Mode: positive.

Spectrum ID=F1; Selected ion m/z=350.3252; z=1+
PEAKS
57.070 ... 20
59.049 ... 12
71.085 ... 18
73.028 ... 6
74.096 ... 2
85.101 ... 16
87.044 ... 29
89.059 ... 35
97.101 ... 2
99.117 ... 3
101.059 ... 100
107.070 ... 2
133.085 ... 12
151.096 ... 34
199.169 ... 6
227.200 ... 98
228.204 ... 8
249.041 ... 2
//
Ion C19H44NO4+, likely [M+NH4]+ of C19H40O4; structure open. Class: Organooxygen compounds. It comes off at 22.6 min.
Structure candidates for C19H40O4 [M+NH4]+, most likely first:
2-[2-(2-tridecoxyethoxy)ethoxy]ethanol, CCCCCCCCCCCCCOCCOCCOCCO 0.45
2-[2-[2-(11-methyldodecoxy)ethoxy]ethoxy]ethanol, CC(C)CCCCCCCCCCOCCOCCOCCO 0.05
not listed 0.50
Peaks:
57.070: C4H9+
59.049: C3H7O+
71.085: C5H11+
73.028: C3H5O2+
85.101: C6H13+
87.044: C4H7O2+
101.059: C5H9O2+
151.096: C6H15O4+ loss of C13H29N

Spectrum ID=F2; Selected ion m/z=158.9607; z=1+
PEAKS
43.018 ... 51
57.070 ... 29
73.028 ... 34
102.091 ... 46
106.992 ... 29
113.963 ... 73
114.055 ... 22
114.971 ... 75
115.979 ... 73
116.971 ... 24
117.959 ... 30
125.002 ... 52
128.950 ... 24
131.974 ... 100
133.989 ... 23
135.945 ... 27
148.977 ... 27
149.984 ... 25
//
Likely iron adduct ion: FeC3H5NO3+. It comes off at 22.6 min.

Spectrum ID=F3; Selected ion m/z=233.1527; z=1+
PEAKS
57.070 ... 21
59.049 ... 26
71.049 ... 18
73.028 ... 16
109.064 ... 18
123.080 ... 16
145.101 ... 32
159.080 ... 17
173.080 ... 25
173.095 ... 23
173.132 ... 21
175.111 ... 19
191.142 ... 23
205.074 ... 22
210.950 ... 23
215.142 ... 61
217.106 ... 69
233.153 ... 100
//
Ion formula C15H21O2+; adduct and structure open. It comes off at 22.6 min.
Peaks:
57.070: C4H9+ loss of C11H12O2
59.049: C3H7O+ loss of C12H14O
71.049: C4H7O+ loss of C11H14O
73.028: C3H5O2+ loss of C12H16
109.064: C7H9O+ loss of C8H12O
123.080: C8H11O+ loss of C7H10O
145.101: C11H13+ loss of C4H8O2
159.080: C11H11O+ loss of C4H10O
173.095: C12H13O+ loss of C3H8O
173.132: C13H17+ loss of C2H4O2
175.111: C12H15O+ loss of C3H6O
191.142: C13H19O+ loss of C2H2O
215.142: C15H19O+ loss of H2O
233.153: C15H21O2+ (precursor)

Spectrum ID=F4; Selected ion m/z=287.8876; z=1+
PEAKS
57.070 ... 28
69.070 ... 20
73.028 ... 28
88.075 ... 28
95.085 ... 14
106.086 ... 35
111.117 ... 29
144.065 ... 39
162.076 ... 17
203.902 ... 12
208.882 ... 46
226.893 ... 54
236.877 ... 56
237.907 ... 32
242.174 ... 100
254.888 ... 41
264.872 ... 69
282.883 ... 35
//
Small ions: 73.028 C3H5O2+, 69.070 C5H9+, 57.070 C4H9+. It comes off at 22.7 min.

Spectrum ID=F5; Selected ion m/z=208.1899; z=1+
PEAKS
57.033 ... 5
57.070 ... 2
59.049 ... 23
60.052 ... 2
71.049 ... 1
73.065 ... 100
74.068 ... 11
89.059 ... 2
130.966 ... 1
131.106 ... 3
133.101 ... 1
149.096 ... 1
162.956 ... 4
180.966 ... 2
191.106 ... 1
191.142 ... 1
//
Ion C10H26NO3+, likely [M+NH4]+ of C10H22O3; structure open. Class: Organooxygen compounds. It comes off at 22.8 min.
Peaks:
57.033: C3H5O+ loss of C7H21NO2
59.049: C3H7O+ loss of C7H19NO2
73.065: C4H9O+ loss of C6H17NO2

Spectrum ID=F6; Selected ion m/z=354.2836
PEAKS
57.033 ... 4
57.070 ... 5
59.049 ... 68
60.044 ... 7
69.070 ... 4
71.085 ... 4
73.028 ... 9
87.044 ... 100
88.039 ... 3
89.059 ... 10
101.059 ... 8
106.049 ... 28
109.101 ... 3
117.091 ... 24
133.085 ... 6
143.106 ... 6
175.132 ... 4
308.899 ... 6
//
Ion formula probably C17H40NO6+. Class: Organooxygen compounds. It comes off at 22.8 min.
Peaks:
57.070: C4H9+
59.049: C3H7O+
73.028: C3H5O2+
87.044: C4H7O2+
89.059: C4H9O2+
101.059: C5H9O2+
117.091: C6H13O2+
133.085: C6H13O3+
143.106: C8H15O2+
175.132: C9H19O3+ loss of C8H21NO3

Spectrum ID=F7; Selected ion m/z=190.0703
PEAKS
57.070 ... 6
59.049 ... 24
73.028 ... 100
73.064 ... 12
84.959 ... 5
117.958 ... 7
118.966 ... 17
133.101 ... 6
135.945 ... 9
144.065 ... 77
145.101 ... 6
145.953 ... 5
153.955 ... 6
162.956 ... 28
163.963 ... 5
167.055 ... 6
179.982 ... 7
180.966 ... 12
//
Ion C7H12NO5+, likely [M+H]+ of C7H11NO5; structure open. It comes off at 22.8 min.
Peaks:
57.070: C4H9+ loss of C3H3NO5
59.049: C3H7O+ loss of C4H5NO4
73.028: C3H5O2+ loss of C4H7NO3
73.064: C4H9O+ loss of C3H3NO4
144.065: C6H10NO3+ loss of CH2O2

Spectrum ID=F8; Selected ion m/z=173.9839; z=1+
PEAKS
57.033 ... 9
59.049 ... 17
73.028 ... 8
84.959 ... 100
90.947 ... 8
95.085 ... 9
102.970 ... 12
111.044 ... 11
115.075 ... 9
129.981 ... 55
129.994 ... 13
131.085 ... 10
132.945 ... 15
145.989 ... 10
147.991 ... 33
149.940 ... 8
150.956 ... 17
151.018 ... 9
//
Neutral losses: CO2 to 129.994. It comes off at 22.8 min.

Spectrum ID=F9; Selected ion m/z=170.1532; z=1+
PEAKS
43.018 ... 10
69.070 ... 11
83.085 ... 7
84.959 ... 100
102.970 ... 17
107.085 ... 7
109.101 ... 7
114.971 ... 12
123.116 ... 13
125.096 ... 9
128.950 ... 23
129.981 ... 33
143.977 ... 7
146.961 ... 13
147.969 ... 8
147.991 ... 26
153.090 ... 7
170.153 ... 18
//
Ion C10H20NO+, likely [M+NH4]+ of C10H16O; structure open. Much of the strong signal is not assigned to this ion. It comes off at 22.8 min.

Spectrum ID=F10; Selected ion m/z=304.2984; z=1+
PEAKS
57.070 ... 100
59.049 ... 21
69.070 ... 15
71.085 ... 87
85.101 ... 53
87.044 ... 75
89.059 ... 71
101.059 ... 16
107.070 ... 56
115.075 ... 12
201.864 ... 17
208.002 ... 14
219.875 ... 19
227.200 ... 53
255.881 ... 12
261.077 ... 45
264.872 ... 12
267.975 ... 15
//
Small ions: 101.059 C5H9O2+, 89.059 C4H9O2+, 87.044 C4H7O2+, 85.101 C6H13+, 71.085 C5H11+, 69.070 C5H9+, 59.049 C3H7O+, 57.070 C4H9+. It comes off at 22.8 min.

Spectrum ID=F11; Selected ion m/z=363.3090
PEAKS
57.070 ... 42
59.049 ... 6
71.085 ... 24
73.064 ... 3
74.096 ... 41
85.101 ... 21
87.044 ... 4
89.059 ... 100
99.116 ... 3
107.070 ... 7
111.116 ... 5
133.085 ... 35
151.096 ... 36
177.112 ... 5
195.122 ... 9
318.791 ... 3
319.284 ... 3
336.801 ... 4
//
[M+H]+ of C20H42O5; a weak lead is 2-[2-[2-[2-(5-methylundecoxy)ethoxy]ethoxy]ethoxy]ethanol, CCCCCCC(C)CCCCOCCOCCOCCOCCO or something close to it. Class: Organooxygen compounds. It comes off at 22.8 min.
Structure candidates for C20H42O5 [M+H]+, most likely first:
3,6,9,12-Tetraoxatetracosan-1-ol, CCCCCCCCCCCCOCCOCCOCCOCCO 0.30
2-[2-[2-[2-(3-methylundecoxy)ethoxy]ethoxy]ethoxy]ethanol, CCCCCCCCC(C)CCOCCOCCOCCOCCO 0.07
2-[2-[2-[2-(5-methylundecoxy)ethoxy]ethoxy]ethoxy]ethanol, CCCCCCC(C)CCCCOCCOCCOCCOCCO 0.06
2-[2-[2-[2-(4-methylundecoxy)ethoxy]ethoxy]ethoxy]ethanol, CCCCCCCC(C)CCCOCCOCCOCCOCCO 0.03
not listed 0.54
Peaks:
57.070: C4H9+
59.049: C3H7O+
71.085: C5H11+
85.101: C6H13+
87.044: C4H7O2+
107.070: C4H11O3+
111.116: C8H15+
151.096: C6H15O4+
195.122: C8H19O5+ loss of C12H24

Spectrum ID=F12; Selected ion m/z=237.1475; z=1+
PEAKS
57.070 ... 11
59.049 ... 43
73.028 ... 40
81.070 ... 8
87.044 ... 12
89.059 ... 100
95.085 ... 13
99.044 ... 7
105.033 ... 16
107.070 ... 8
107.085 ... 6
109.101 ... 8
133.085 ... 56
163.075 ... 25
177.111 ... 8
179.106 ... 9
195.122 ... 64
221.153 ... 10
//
Ion C14H21O3+, likely [M+H]+ of C14H20O3; structure open. It comes off at 22.9 min.
Peaks:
57.070: C4H9+ loss of C10H12O3
59.049: C3H7O+ loss of C11H14O2
73.028: C3H5O2+ loss of C11H16O
81.070: C6H9+ loss of C8H12O3
87.044: C4H7O2+ loss of C10H14O
95.085: C7H11+ loss of C7H10O3
99.044: C5H7O2+ loss of C9H14O
105.033: C7H5O+ loss of C7H16O2
107.070: C4H11O3+ loss of C10H10
107.085: C8H11+ loss of C6H10O3
109.101: C8H13+ loss of C6H8O3
163.075: C10H11O2+ loss of C4H10O
179.106: C11H15O2+ loss of C3H6O

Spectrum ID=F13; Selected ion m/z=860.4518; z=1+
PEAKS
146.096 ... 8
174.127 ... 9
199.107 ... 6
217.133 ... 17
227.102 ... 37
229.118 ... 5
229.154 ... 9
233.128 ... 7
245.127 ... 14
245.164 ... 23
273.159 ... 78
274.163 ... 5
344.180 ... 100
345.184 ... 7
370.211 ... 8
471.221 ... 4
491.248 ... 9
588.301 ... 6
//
Small ions: 174.127 C12H16N+, 146.096 C10H12N+. It comes off at 22.9 min.

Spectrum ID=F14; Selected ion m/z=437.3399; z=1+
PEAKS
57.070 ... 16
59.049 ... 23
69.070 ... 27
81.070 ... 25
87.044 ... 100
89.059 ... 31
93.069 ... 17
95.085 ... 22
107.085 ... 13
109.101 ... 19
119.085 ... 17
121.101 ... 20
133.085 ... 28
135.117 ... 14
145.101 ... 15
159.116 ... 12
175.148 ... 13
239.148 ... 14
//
Ion formula probably C30H45O2+. It comes off at 22.9 min.
Peaks:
57.070: C4H9+
59.049: C3H7O+
69.070: C5H9+
81.070: C6H9+
87.044: C4H7O2+
93.069: C7H9+
95.085: C7H11+
107.085: C8H11+
109.101: C8H13+
119.085: C9H11+
121.101: C9H13+
135.117: C10H15+
145.101: C11H13+
159.116: C12H15+
175.148: C13H19+

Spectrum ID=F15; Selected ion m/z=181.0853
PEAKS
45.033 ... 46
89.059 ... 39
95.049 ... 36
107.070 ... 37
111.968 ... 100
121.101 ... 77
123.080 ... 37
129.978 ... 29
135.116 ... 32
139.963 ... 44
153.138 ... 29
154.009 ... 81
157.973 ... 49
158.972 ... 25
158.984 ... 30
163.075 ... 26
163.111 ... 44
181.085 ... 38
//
Ion C10H13O3+, likely [M+H]+ of C10H12O3; structure open. It comes off at 23.0 min.

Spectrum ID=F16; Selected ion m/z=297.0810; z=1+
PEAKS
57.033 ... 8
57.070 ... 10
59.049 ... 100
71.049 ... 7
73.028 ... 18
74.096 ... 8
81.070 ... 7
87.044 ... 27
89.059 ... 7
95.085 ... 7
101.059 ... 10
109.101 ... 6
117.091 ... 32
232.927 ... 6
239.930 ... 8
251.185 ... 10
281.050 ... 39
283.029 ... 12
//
Small ions: 101.059 C5H9O2+, 95.085 C7H11+, 89.059 C4H9O2+, 87.044 C4H7O2+, 81.070 C6H9+, 74.096 C4H12N+, 73.028 C3H5O2+, 71.049 C4H7O+, 59.049 C3H7O+, 57.070 C4H9+, 57.033 C3H5O+. It comes off at 23.0 min.

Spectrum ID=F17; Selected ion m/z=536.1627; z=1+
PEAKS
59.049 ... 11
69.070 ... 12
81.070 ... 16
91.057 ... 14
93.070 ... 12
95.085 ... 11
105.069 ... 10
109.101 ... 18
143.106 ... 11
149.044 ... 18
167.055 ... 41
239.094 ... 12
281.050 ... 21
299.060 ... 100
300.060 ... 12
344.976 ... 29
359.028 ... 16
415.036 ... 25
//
Small ions: 143.106 C8H15O2+, 109.101 C8H13+, 105.069 C8H9+, 95.085 C7H11+, 93.070 C7H9+, 81.070 C6H9+, 69.070 C5H9+, 59.049 C3H7O+. It comes off at 23.0 min.

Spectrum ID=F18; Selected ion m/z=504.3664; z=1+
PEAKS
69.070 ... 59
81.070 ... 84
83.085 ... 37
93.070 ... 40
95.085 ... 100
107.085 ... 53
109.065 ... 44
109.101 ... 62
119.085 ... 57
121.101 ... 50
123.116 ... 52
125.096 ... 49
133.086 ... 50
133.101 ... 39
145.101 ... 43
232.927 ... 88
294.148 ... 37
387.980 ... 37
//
Ion C30H50NO5+, likely [M+NH4]+ of C30H46O5; structure open. It comes off at 23.0 min.
Peaks:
69.070: C5H9+
81.070: C6H9+
83.085: C6H11+
93.070: C7H9+
95.085: C7H11+
107.085: C8H11+
109.065: C7H9O+
109.101: C8H13+
119.085: C9H11+
121.101: C9H13+
123.116: C9H15+
125.096: C8H13O+
133.101: C10H13+
145.101: C11H13+

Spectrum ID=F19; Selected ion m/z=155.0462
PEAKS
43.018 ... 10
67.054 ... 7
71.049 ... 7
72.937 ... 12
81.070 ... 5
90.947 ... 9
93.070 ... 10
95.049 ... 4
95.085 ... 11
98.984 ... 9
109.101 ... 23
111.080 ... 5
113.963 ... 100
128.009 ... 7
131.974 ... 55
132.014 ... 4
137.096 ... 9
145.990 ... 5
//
Ion formula probably C4H12O4P+. The call may need more than this one scan. Much of the strong signal is not assigned to this ion. It comes off at 23.0 min.

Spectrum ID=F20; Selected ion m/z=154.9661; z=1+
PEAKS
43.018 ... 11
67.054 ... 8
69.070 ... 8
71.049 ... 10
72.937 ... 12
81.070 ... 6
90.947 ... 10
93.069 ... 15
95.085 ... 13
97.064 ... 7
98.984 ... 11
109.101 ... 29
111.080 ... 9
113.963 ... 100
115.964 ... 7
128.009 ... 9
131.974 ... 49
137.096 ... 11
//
Likely iron adduct ion: FeC4H5NO2+. It comes off at 23.0 min.

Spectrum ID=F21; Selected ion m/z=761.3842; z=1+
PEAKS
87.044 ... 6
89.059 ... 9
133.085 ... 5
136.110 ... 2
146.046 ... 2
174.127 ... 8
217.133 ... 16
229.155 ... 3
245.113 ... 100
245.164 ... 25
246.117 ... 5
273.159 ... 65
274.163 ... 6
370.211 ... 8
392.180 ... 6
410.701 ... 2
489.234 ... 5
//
Small ions: 174.127 C12H16N+, 133.085 C6H13O3+, 89.059 C4H9O2+, 87.044 C4H7O2+. It comes off at 23.1 min.

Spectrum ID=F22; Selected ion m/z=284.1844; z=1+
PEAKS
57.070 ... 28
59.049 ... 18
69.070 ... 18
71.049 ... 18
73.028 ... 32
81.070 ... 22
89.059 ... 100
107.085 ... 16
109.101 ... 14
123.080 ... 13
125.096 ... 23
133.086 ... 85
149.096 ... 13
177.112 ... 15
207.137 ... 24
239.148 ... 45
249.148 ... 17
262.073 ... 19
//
Ion formula probably C15H26NO4+. It comes off at 23.1 min.
Peaks:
57.070: C4H9+
59.049: C3H7O+
69.070: C5H9+
71.049: C4H7O+
73.028: C3H5O2+
81.070: C6H9+
107.085: C8H11+ loss of C7H15NO4
109.101: C8H13+ loss of C7H13NO4
123.080: C8H11O+ loss of C7H15NO3
125.096: C8H13O+ loss of C7H13NO3
149.096: C10H13O+ loss of C5H13NO3
207.137: C13H19O2+ loss of C2H7NO2
249.148: C15H21O3+ loss of H2O + NH3

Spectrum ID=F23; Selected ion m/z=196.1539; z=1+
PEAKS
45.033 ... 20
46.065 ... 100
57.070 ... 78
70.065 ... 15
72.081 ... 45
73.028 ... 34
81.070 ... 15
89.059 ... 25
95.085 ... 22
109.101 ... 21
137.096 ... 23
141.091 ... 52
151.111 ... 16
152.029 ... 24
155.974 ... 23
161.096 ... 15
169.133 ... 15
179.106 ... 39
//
Ion formula probably C8H22NO4+. The call may need more than this one scan. It comes off at 23.2 min.
Peaks:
45.033: C2H5O+ loss of C6H17NO3
57.070: C4H9+ loss of C4H13NO4
73.028: C3H5O2+ loss of C5H17NO2
81.070: C6H9+ loss of C2H13NO4
89.059: C4H9O2+ loss of C4H13NO2
95.085: C7H11+ loss of CH11NO4

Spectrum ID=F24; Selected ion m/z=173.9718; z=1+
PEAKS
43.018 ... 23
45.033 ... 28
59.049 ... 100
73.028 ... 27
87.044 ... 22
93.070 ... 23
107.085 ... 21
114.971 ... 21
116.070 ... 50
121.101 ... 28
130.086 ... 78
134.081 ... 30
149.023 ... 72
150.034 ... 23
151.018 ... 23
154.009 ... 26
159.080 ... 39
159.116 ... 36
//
Not annotated. It comes off at 23.2 min.

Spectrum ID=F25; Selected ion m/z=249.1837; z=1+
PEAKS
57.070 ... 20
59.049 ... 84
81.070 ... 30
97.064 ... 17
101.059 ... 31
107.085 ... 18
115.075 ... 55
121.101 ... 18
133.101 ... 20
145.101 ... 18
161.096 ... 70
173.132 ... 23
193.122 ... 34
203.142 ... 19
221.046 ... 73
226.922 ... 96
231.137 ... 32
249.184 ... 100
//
Ion formula probably C16H25O2+. It comes off at 23.2 min.
Peaks:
57.070: C4H9+ loss of C12H16O2
59.049: C3H7O+ loss of C13H18O
81.070: C6H9+ loss of C10H16O2
97.064: C6H9O+ loss of C10H16O
101.059: C5H9O2+ loss of C11H16
107.085: C8H11+ loss of C8H14O2
115.075: C6H11O2+ loss of C10H14
121.101: C9H13+ loss of C7H12O2
133.101: C10H13+ loss of C6H12O2
145.101: C11H13+ loss of C5H12O2
161.096: C11H13O+ loss of C5H12O
173.132: C13H17+ loss of C3H8O2
193.122: C12H17O2+ loss of C4H8
203.142: C14H19O+ loss of C2H6O
249.184: C16H25O2+ (precursor)

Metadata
Sample origin: Archangium primigenium
Instrument: Orbitrap Fusion
Method: Orbitrap Fusion
Project: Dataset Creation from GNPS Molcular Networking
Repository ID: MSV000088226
